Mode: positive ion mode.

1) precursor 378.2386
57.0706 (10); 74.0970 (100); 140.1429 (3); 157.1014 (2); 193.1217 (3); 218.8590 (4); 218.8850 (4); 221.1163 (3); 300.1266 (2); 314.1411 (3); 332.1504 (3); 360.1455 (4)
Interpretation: Tentative formulas, best first: C20H32N3O4+, score 0.24. By mass alone: 74.0970 C4H12N+. tR 4.8 min.

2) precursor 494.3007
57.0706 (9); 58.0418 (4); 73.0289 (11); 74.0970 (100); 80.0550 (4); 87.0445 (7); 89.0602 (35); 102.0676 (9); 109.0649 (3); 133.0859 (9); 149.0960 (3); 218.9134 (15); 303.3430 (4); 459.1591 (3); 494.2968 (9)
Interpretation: Tentative formulas, best first: C29H40N3O4+, score 0.13. By mass alone: 133.0859 C6H13O3+, 89.0602 C4H9O2+, 87.0445 C4H7O2+, 74.0970 C4H12N+, 73.0289 C3H5O2+. Possible markers: 89.0602 (polyethylene glycol unit). tR 4.9 min.

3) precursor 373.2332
55.0549 (9) C4H7+; 74.0971 (9) C4H12N+; 83.0861 (20) C6H11+; 100.0397 (42) C4H6NO2+; 100.1124 (32) C6H14N+; 111.0443 (13) C6H7O2+; 115.0392 (22) C5H7O3+; 128.0710 (6) C6H10NO2+; 182.1175 (100) C10H16NO2+; 182.1538 (18) C11H20NO+; 199.1438 (10) C10H19N2O2+; 200.1281 (7) C10H18NO3+; 210.1488 (40) C12H20NO2+; 214.1437 (17) C11H20NO3+; 231.1705 (9) C11H23N2O3+; 242.1753 (5) C13H24NO3+; 309.1810 (25) C16H25N2O4+ (C2H8O2 lost); 341.2072 (20) C17H29N2O5+ (CH4O lost)
Interpretation: [M+H]+ of C18H32N2O6; a weak lead is COC(=O)CCCC(=O)NCCCCCCNC(=O)CCCC(=O)OC or something close to it. Confidence 0.51. tR 5.0 min.

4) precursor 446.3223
57.0706 (12) C4H9+; 74.0970 (100) C4H12N+; 81.0700 (2); 83.0858 (5) C6H11+; 100.0396 (5) C4H6NO2+; 100.1126 (9) C6H14N+; 111.0436 (4); 115.0393 (3); 182.1175 (31) C10H16NO2+; 182.1528 (4); 199.1439 (5) C10H19N2O2+; 200.1261 (2); 210.1494 (12) C12H20NO2+; 214.1445 (9) C11H20NO3+; 231.1693 (3); 309.1812 (10); 341.2061 (18); 373.2340 (5) C18H33N2O6+ (C4H11N lost)
Interpretation: Tentative composition C22H44N3O6+. This ion alone may not settle the call. Confidence 0.88. tR 5.0 min.

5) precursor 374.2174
57.0705 (12) C4H9+; 74.0970 (100); 81.0702 (3); 97.0641 (3); 109.0647 (3); 170.1537 (12) C10H20NO+; 182.0809 (12) C9H12NO3+; 198.1490 (24) C11H20NO2+; 214.1073 (4) C10H16NO4+; 218.2785 (17); 240.1062 (3); 247.1321 (4); 274.1116 (4); 301.2119 (9); 303.3234 (4); 310.1484 (4); 328.1568 (4)
Interpretation: Tentative composition C18H32NO7+. This spectrum alone may not be enough to confirm it. Confidence 0.61. tR 5.2 min.

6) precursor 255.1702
58.0659 (100) C3H8N+; 72.0813 (15) C4H10N+; 83.0860 (15) C6H11+; 93.0702 (16) C7H9+; 107.0857 (20) C8H11+; 110.0971 (30) C7H12N+; 121.1014 (14) C9H13+; 135.0805 (13) C9H11O+; 149.0959 (16) C10H13O+; 177.0915 (14) C11H13O2+ (C2H10N2O lost); 181.1018 (15); 195.1180 (15); 195.1494 (64) C11H19N2O+ (C2H4O2 lost); 209.1340 (29); 221.8698 (14); 227.1068 (26); 227.1424 (17); 255.1704 (26) C13H23N2O3+ (precursor)
Interpretation: Ion C13H23N2O3+, likely [M+H]+ of C13H22N2O3; structure open. Confidence 0.87. tR 5.2 min.

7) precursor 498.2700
57.0706 (11) C4H9+; 74.0970 (100) C4H12N+; 218.1069 (9); 462.3090 (3)
Interpretation: Tentative composition C25H40NO9+. This ion alone may not settle the call. Confidence 0.80. tR 5.2 min.

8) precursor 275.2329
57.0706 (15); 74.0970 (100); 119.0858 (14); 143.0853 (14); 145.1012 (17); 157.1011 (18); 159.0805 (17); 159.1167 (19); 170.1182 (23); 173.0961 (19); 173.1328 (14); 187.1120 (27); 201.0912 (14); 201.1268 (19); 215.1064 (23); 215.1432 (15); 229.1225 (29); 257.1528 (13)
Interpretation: Composition C14H31N2O3+; not identified further. This ion alone may not settle the call. Much of the strong signal is not assigned to this ion. tR 5.3 min.

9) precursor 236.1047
55.0186 (3); 69.0705 (23) C5H9+; 72.0450 (3); 87.0446 (6) C4H7O2+; 100.0397 (45) C4H6NO2+; 105.0467 (2); 112.0397 (3); 115.0393 (36) C5H7O3+; 122.0734 (6) C5H13ClN+; 176.0835 (2); 204.0786 (100) C9H15ClNO2+ (CH4O lost)
Interpretation: Ion C10H19ClNO3+, likely [M+H]+ of C10H18ClNO3; structure open. Confidence 0.82. tR 5.3 min.
Chance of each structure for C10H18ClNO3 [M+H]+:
- 0.23 COC(=O)CCC(=O)NCCCCCCl (in silico)
- 0.77 none of these

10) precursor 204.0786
69.0705 (55) C5H9+; 72.0450 (13) C3H6NO+; 82.0294 (3); 84.0449 (5) C4H6NO+; 100.0397 (100) C4H6NO2+; 105.0472 (4) C5H10Cl+ (C4H5NO2 lost); 112.0396 (8) C5H6NO2+ (C4H9Cl lost); 119.0493 (7); 176.0840 (8) C8H15ClNO+ (CO lost); 204.0790 (64) C9H15ClNO2+ (precursor)
Interpretation: Tentative composition C9H15ClNO2+. May be an in-source fragment. Confidence 0.64. tR 5.3 min.

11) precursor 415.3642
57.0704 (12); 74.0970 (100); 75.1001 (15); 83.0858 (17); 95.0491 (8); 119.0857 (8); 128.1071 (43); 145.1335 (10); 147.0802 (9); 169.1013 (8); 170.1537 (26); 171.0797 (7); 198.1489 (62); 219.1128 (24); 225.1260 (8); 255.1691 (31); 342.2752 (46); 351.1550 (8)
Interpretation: Tentative formulas, best first: C22H47N4O3+, score 0.10. By mass alone: 169.1013 C13H13+, 145.1335 C7H17N2O+, 128.1071 C7H14NO+, 119.0857 C9H11+, 95.0491 C6H7O+, 83.0858 C6H11+, 74.0970 C4H12N+, 57.0704 C4H9+. tR 5.3 min.

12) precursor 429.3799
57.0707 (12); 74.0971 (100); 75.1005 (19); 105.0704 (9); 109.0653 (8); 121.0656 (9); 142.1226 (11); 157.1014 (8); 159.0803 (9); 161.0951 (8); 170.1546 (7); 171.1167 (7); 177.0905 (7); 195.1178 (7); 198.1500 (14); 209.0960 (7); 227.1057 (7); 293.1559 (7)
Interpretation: By mass alone: 170.1546 C10H20NO+, 157.1014 C12H13+, 142.1226 C8H16NO+, 109.0653 C7H9O+, 105.0704 C8H9+. tR 5.5 min.

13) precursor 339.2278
74.0971 (27) C4H12N+; 97.0651 (16) C6H9O+; 107.0860 (16) C8H11+; 109.0654 (17) C7H9O+; 110.0603 (94) C6H8NO+; 111.0445 (16) C6H7O2+; 119.0860 (16) C9H11+; 145.1016 (18) C11H13+; 159.1171 (17) C12H15+; 173.0961 (23) C12H13O+; 175.1116 (15) C12H15O+; 180.1382 (100) C11H18NO+; 187.1115 (16); 191.1064 (18) C12H15O2+; 205.1231 (16) C13H17O2+; 215.1069 (21); 217.9070 (33); 307.2010 (23)
Interpretation: Tentative composition C18H31N2O4+. This ion alone may not settle the call. Confidence 0.89. tR 5.7 min.

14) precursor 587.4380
69.0705 (13) C5H9+; 74.0970 (26) C4H12N+; 96.0812 (26) C6H10N+; 100.1124 (28) C6H14N+; 114.0916 (48) C6H12NO+; 129.0911 (27) C7H13O2+; 182.1542 (28) C11H20NO+; 206.1181 (19) C12H16NO2+; 210.1488 (100) C12H20NO2+; 224.1279 (29) C12H18NO3+; 228.1595 (21) C12H22NO3+; 242.1748 (19); 256.1538 (28) C11H20N4O3+•; 259.2021 (18) C13H27N2O3+; 337.2120 (19); 369.2383 (20) C19H33N2O5+; 482.3216 (14); 514.3486 (31) C26H48N3O7+ (C4H11N lost)
Interpretation: Ion C30H59N4O7+, likely [M+NH4]+ of C30H55N3O7; structure open. Confidence 0.80. tR 6.1 min.

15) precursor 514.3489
69.0705 (17) C5H9+; 74.0971 (100) C4H12N+; 96.0812 (31) C6H10N+; 100.1125 (33) C6H14N+; 111.0442 (11) C6H7O2+; 114.0917 (57) C6H12NO+; 128.0708 (14) C6H10NO2+; 129.0911 (27) C7H13O2+; 182.1541 (32) C11H20NO+; 206.1176 (23) C12H16NO2+; 210.1489 (100) C12H20NO2+; 224.1282 (28) C12H18NO3+; 228.1595 (22) C12H22NO3+; 242.1753 (19) C13H24NO3+; 256.1545 (24) C13H22NO4+; 259.2012 (16); 337.2133 (14) C18H29N2O4+; 514.3464 (12) C26H48N3O7+ (precursor)
Interpretation: [M+H]+ of C26H47N3O7; a weak lead is COC(=O)CCCCCNC(=O)CCCCCNC(=O)CCCCCNC(=O)CCCCC(=O)OC or something close to it. Likely class: Fatty Acyls. Confidence 0.52. tR 6.1 min.
Chance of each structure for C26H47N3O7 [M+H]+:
- 0.35 COC(=O)CCCCCNC(=O)CCCCCNC(=O)CCCCCNC(=O)CCCCC(=O)OC
- 0.65 none of these

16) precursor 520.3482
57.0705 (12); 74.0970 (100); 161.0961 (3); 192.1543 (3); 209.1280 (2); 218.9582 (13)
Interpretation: Tentative formulas, best first: C26H50NO9+, score 0.61. Under C26H50NO9+: assigned ions: 74.0970 C4H12N+, 57.0705 C4H9+. tR 6.1 min.

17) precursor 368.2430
57.0706 (9) C4H9+; 74.0970 (100) C4H12N+; 88.1121 (2); 121.1014 (2); 170.1538 (14) C10H20NO+; 198.1488 (19) C11H20NO2+
Interpretation: Tentative composition C20H34NO5+. Confidence 0.62. tR 6.2 min.

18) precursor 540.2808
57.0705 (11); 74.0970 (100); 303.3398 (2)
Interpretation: Tentative formulas, best first: C27H42NO10+, score 0.64. By mass alone: 74.0970 C4H12N+, 57.0705 C4H9+. tR 6.2 min.

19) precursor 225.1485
69.0705 (19) C5H9+; 93.0704 (17) C7H9+; 95.0860 (23) C7H11+; 107.0860 (17) C8H11+; 109.0651 (14) C7H9O+; 109.1014 (100) C8H13+; 119.0858 (20) C9H11+; 121.1013 (22) C9H13+; 147.1173 (25) C11H15+ (C2H6O3 lost); 149.0964 (28) C10H13O+ (C3H8O2 lost); 156.9761 (23); 165.0905 (22) C10H13O2+ (C3H8O lost); 165.1277 (14) C11H17O+ (C2H4O2 lost); 169.1020 (18); 178.9574 (17); 197.1331 (15); 201.9729 (14); 207.1376 (17) C13H19O2+ (H2O lost)
Interpretation: Ion C13H21O3+, likely [M+H]+ of C13H20O3; structure open. Confidence 0.83. tR 6.3 min.

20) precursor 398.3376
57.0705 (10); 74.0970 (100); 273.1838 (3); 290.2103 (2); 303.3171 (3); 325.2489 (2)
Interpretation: Tentative formulas, best first: C22H44N3O3+, score 0.40. By mass alone: 74.0970 C4H12N+. tR 6.4 min.

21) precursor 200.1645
55.9351 (15); 71.0497 (52) C4H7O+; 71.0862 (7) C5H11+; 74.0969 (5) C4H12N+; 88.1126 (100) C5H14N+; 88.9688 (5); 98.0606 (8) C5H8NO+; 112.0758 (10) C6H10NO+ (C5H12O lost); 119.0606 (4); 126.1278 (16) C8H16N+ (C3H6O2 lost); 128.9510 (33); 135.9453 (15); 146.9613 (26); 153.9557 (11); 158.9612 (7); 168.1380 (9) C10H18NO+ (CH4O lost); 176.9719 (6); 200.1646 (66) C11H22NO2+ (precursor)
Interpretation: Ion C11H22NO2+, likely [M+H]+ of C11H21NO2; structure open. This scan alone may not settle the call. Confidence 0.84. tR 6.5 min.

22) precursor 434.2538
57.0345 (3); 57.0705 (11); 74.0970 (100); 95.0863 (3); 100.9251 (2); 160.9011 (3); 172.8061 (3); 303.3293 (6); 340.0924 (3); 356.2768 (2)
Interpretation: Tentative formulas, best first: C24H36NO6+, score 0.53. By mass alone: 74.0970 C4H12N+, 57.0705 C4H9+. tR 7.0 min.

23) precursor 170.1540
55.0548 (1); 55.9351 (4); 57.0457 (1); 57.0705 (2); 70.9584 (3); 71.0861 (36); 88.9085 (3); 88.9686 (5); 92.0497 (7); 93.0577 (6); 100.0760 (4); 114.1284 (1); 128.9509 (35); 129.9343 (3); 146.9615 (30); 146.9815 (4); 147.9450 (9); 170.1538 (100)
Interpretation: Composition C10H20NO+; not identified further. May be an in-source fragment. tR 7.5 min.

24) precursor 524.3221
57.0706 (11) C4H9+; 74.0971 (100) C4H12N+; 189.0194 (2); 217.8169 (15); 267.0694 (2); 303.3383 (3); 395.7896 (2)
Interpretation: Tentative composition C28H46NO8+. This ion alone may not settle the call. Confidence 0.75. tR 7.8 min.

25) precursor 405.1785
74.0971 (100) C4H12N+; 75.1003 (6); 92.9449 (5); 95.0494 (7) C6H7O+; 145.1013 (7) C11H13+; 185.1598 (8); 189.0910 (7) C12H13O2+; 218.0267 (41); 303.3220 (9); 405.1804 (86) C22H26N2NaO4+ (precursor)
Interpretation: Ion C22H26N2NaO4+, likely [M+Na]+ of C22H26N2O4; structure open. This ion alone may not settle the call. Confidence 0.90. tR 7.8 min.

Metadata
Source given for the study: environmental samples
MS platform: Q Exactive
Material: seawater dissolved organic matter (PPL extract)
Setting: shipboard incubation experiment
Method: LC-MS/MS positive mode, Q Exactive
Title: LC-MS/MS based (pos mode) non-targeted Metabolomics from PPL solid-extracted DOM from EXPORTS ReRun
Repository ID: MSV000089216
